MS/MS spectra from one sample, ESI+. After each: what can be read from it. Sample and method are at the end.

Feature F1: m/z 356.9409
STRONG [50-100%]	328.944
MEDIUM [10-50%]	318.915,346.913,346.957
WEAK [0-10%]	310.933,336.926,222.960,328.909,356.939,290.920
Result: Reads as inorganic or metal-containing ion. This scan alone may not settle the call. Eluted at 0.6 min.

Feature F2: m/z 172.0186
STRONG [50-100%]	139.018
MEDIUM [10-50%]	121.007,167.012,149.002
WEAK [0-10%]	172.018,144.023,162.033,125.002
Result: Likely calcium adduct ion: CaC7H6N3+. Eluted at 0.6 min.

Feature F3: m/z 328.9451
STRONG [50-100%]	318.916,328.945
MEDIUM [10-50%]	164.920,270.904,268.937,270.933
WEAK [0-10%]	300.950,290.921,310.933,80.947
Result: Reads as inorganic or metal-containing ion. Eluted at 0.6 min.

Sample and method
Source given for the study: environmental samples
Instrument: Q Exactive
Material: deep seawater dissolved organic matter
Setting: Eastern Tropical North Pacific, deep water (>500 m)
Project: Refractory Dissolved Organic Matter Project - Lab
